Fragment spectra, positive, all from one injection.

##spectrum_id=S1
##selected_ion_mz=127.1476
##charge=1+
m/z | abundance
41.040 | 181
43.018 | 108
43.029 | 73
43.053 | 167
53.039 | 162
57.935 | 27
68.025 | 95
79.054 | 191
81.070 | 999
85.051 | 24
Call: Ion formula C9H19+; adduct and structure open. Some main peaks are unassigned, so the spectrum may be mixed. Elutes at 4301 s.

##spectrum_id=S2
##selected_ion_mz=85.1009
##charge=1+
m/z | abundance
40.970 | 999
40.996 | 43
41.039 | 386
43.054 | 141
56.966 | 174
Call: Ion formula C6H13+; adduct and structure open. Some main peaks are unassigned, so the spectrum may be mixed. Elutes at 4303 s.

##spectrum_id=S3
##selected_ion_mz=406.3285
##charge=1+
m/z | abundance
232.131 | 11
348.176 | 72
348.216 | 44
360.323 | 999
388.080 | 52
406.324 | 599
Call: Formula candidates: C20H44N3O5+ (score 0.08, explains 61%). Precursor loses CH2O2 to 360.323. Elutes at 4317 s.

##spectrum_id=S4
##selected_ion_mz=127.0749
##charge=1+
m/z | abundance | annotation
43.054 | 176 | C3H7+ (loss of C4H4O2)
55.051 | 132 | 
57.069 | 86 | C4H9+ (loss of C3H2O2)
57.934 | 123 | 
67.053 | 73 | 
79.052 | 346 | 
81.070 | 999 | C6H9+ (loss of CH2O2)
85.053 | 54 | 
99.080 | 83 | C6H11O+ (loss of CO)
127.071 | 56 | 
Call: Best ion formula, uncertain: C7H11O2+. The call may need more than this one scan. Elutes at 4322 s.

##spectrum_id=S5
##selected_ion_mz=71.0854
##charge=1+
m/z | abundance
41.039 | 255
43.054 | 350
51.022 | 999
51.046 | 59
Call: Ion formula C5H11+; adduct and structure open. Some main peaks are unassigned, so the spectrum may be mixed. Elutes at 4331 s.

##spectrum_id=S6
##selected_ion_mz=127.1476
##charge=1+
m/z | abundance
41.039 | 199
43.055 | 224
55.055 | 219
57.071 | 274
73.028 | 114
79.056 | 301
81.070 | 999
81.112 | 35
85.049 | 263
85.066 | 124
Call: Ion formula C9H19+; adduct and structure open. Some main peaks are unassigned, so the spectrum may be mixed. Elutes at 4335 s.

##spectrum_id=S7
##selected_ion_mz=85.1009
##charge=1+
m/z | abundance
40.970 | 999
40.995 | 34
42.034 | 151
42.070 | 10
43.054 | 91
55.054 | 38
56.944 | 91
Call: Ion formula C6H13+; adduct and structure open. Some main peaks are unassigned, so the spectrum may be mixed. Elutes at 4337 s.

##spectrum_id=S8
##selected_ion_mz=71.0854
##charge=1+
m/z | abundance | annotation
41.038 | 878 | C3H5+ (loss of C2H6)
41.065 | 60 | 
42.032 | 193 | 
55.054 | 999 | C4H7+ (loss of CH4)
55.090 | 25 | 
Call: Ion formula C5H11+; adduct and structure open. Elutes at 4366 s.

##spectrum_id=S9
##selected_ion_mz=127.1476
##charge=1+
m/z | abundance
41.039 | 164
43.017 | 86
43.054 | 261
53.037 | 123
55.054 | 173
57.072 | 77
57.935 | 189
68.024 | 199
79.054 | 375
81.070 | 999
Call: Best ion formula, uncertain: C9H19+. The call may need more than this one scan. Some main peaks are unassigned, so the spectrum may be mixed. Elutes at 4366 s.

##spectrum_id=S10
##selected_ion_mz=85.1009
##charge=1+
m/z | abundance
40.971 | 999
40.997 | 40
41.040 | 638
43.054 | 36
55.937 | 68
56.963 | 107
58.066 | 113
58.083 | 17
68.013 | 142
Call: Ion formula C6H13+; adduct and structure open. Some main peaks are unassigned, so the spectrum may be mixed. Elutes at 4369 s.

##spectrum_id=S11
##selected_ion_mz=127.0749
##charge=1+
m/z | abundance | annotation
41.039 | 59 | C3H5+ (loss of C4H6O2)
43.030 | 56 | 
43.054 | 170 | C3H7+ (loss of C4H4O2)
53.038 | 196 | C4H5+ (loss of C3H6O2)
54.034 | 53 | 
59.048 | 117 | C3H7O+ (loss of C4H4O)
71.084 | 48 | 
73.028 | 54 | C3H5O2+ (loss of C4H6)
79.053 | 187 | 
81.070 | 999 | C6H9+ (loss of CH2O2)
Call: Ion C7H11O2+, likely [M+H]+ of C7H10O2; structure open. Elutes at 4394 s.

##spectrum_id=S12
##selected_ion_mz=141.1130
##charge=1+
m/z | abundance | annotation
42.035 | 999 | C2H4N+ (loss of C4H9N3)
58.064 | 567 | 
60.054 | 155 | 
67.054 | 200 | 
71.061 | 190 | C3H7N2+ (loss of C3H6N2)
85.075 | 711 | C4H9N2+ (loss of C2H4N2)
95.060 | 204 | C5H7N2+ (loss of CH6N2)
112.088 | 561 | C5H10N3+ (loss of CH3N)
112.136 | 24 | 
141.114 | 141 | precursor
Call: [M+H]+ of C6H12N4, probably Methenamine, C1N2CN3CN1CN(C2)C3. Likely class: Diazinanes. Elutes at 4421 s.
Structure candidates for C6H12N4 [M+H]+, most likely first: 0.89 Methenamine, C1N2CN3CN1CN(C2)C3 | 0.11 other

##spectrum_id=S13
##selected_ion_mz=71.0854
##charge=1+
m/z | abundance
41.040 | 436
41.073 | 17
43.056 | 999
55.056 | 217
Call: Ion formula C5H11+; adduct and structure open. Possibly formed in the source. Elutes at 4429 s.

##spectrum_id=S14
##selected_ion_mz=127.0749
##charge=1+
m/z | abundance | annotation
41.038 | 117 | C3H5+ (loss of C4H6O2)
43.055 | 225 | C3H7+ (loss of C4H4O2)
53.035 | 134 | 
57.071 | 125 | C4H9+ (loss of C3H2O2)
66.047 | 95 | 
67.051 | 124 | 
79.053 | 140 | C6H7+ (loss of CH4O2)
81.071 | 999 | C6H9+ (loss of CH2O2)
85.051 | 82 | 
109.076 | 108 | 
Call: Ion C7H11O2+, likely [M+H]+ of C7H10O2; structure open. Elutes at 4432 s.

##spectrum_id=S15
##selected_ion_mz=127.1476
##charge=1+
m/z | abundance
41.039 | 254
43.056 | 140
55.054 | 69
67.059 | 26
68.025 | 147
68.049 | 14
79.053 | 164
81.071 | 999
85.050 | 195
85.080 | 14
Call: Best ion formula, uncertain: C9H19+. The call may need more than this one scan. Some main peaks are unassigned, so the spectrum may be mixed. Elutes at 4434 s.

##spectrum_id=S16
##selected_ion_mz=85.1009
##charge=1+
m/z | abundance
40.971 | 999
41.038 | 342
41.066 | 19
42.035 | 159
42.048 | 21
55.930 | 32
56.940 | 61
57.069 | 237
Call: Ion formula C6H13+; adduct and structure open. Some main peaks are unassigned, so the spectrum may be mixed. Elutes at 4435 s.

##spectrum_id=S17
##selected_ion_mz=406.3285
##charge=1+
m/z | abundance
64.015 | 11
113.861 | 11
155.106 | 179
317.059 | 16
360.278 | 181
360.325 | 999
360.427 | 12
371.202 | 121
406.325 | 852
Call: Formula candidates: C25H44NO3+ (score 0.50, explains 58%). Precursor loses CH2O2 to 360.325. Elutes at 4438 s.

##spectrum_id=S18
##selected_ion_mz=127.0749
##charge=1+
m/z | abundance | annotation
41.040 | 117 | 
43.019 | 142 | 
43.055 | 161 | C3H7+ (loss of C4H4O2)
53.040 | 254 | C4H5+ (loss of C3H6O2)
57.035 | 173 | 
67.054 | 57 | C5H7+ (loss of C2H4O2)
77.036 | 130 | 
79.055 | 210 | C6H7+ (loss of CH4O2)
81.070 | 999 | C6H9+ (loss of CH2O2)
127.075 | 63 | precursor
Call: Ion C7H11O2+, likely [M+H]+ of C7H10O2; structure open. Elutes at 4464 s.

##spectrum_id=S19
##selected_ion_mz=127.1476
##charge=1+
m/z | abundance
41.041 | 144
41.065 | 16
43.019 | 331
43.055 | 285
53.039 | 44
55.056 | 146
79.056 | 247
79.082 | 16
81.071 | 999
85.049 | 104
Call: Best ion formula, uncertain: C9H19+. The call may need more than this one scan. Some main peaks are unassigned, so the spectrum may be mixed. Elutes at 4467 s.

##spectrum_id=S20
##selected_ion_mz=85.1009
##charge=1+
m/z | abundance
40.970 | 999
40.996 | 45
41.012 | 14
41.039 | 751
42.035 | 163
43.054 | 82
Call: Ion formula C6H13+; adduct and structure open. Some main peaks are unassigned, so the spectrum may be mixed. Elutes at 4469 s.

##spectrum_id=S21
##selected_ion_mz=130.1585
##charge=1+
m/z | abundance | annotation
41.039 | 333 | C3H5+ (loss of C5H15N)
41.093 | 35 | 
57.070 | 999 | C4H9+ (loss of C4H11N)
84.010 | 425 | 
Call: Ion formula C8H20N+; adduct and structure open. Likely class: Organonitrogen compounds. Elutes at 4476 s.

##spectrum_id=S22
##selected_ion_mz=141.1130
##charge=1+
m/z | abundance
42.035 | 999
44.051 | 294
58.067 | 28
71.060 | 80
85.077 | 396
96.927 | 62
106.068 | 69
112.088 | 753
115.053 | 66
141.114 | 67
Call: Best ion formula, uncertain: C6H13N4+. Another ion of the same compound would help confirm this. Some main peaks are unassigned, so the spectrum may be mixed. Elutes at 4486 s.

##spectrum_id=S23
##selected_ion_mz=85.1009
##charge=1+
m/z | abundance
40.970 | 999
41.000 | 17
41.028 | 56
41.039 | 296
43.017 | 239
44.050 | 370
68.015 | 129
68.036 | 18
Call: Ion formula C6H13+; adduct and structure open. Some main peaks are unassigned, so the spectrum may be mixed. Elutes at 4503 s.

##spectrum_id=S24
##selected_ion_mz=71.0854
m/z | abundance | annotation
41.038 | 999 | C3H5+ (loss of C2H6)
41.072 | 24 | 
43.055 | 612 | C3H7+ (loss of C2H4)
47.341 | 34 | 
Call: Ion formula C5H11+; adduct and structure open. Elutes at 4513 s.

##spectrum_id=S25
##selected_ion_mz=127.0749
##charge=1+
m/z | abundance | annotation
41.038 | 148 | C3H5+ (loss of C4H6O2)
43.018 | 190 | C2H3O+ (loss of C5H8O)
43.027 | 78 | 
67.994 | 26 | 
71.031 | 43 | 
79.055 | 213 | C6H7+ (loss of CH4O2)
81.070 | 999 | C6H9+ (loss of CH2O2)
82.064 | 42 | 
109.062 | 39 | 
109.076 | 47 | 
Call: Ion C7H11O2+, likely [M+H]+ of C7H10O2; structure open. Elutes at 4528 s.

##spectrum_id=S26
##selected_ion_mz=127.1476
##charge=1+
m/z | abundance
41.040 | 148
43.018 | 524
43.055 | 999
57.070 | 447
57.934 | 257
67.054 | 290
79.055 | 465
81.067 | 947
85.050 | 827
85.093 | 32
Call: Ion formula C9H19+; adduct and structure open. Some main peaks are unassigned, so the spectrum may be mixed. Elutes at 4530 s.

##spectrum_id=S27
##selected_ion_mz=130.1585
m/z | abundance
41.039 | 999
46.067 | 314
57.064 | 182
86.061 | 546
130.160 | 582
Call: Ion formula C8H20N+; adduct and structure open. Elutes at 4542 s.

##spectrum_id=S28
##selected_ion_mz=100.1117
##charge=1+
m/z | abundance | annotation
44.050 | 999 | C2H6N+ (loss of C4H8)
55.055 | 803 | C4H7+ (loss of C2H7N)
55.084 | 32 | 
56.057 | 209 | 
Call: Ion C6H14N+, likely [M+H]+ of C6H13N; structure open. Elutes at 4544 s.

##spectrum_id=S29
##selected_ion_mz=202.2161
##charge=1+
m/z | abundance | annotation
44.024 | 122 | 
57.070 | 605 | C4H9+ (loss of C8H19NO)
100.113 | 999 | C6H14N+ (loss of C6H14O)
142.160 | 439 | C9H20N+ (loss of C3H8O)
202.214 | 277 | precursor
Call: Ion C12H28NO+, likely [M+H]+ of C12H27NO; structure open. Elutes at 4555 s.

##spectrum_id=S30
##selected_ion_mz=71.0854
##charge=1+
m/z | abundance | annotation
41.039 | 999 | C3H5+ (loss of C2H6)
43.055 | 993 | C3H7+ (loss of C2H4)
54.033 | 859 | 
54.062 | 49 | 
Call: Ion formula C5H11+; adduct and structure open. Elutes at 4557 s.

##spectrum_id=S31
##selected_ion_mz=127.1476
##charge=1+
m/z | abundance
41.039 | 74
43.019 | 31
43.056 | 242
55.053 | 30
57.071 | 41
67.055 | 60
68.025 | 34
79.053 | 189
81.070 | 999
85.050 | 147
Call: Ion formula C9H19+; adduct and structure open. Some main peaks are unassigned, so the spectrum may be mixed. Elutes at 4561 s.

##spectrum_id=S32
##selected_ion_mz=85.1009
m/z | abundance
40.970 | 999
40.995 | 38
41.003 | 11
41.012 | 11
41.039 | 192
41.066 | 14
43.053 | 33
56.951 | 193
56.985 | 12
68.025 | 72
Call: Ion formula C6H13+; adduct and structure open. Some main peaks are unassigned, so the spectrum may be mixed. Elutes at 4567 s.

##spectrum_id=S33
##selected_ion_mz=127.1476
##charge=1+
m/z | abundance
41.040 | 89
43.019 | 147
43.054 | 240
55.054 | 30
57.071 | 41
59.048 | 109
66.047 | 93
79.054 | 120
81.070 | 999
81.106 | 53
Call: Ion formula C9H19+; adduct and structure open. Some main peaks are unassigned, so the spectrum may be mixed. Elutes at 4593 s.

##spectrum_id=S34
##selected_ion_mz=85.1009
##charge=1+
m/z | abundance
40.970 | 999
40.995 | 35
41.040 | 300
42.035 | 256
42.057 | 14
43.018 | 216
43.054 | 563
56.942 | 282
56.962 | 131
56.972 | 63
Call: Ion formula C6H13+; adduct and structure open. Some main peaks are unassigned, so the spectrum may be mixed. Elutes at 4598 s.

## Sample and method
Sample origin: Homo sapiens
Acquired on: 6545 Q-TOF LC/MS
Sample: blank or medium control
Study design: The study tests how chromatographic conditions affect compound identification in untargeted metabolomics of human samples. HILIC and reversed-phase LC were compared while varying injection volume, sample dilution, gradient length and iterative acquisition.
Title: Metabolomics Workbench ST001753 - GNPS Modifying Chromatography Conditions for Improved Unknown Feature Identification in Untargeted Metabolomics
Keywords: GNPS
Accession: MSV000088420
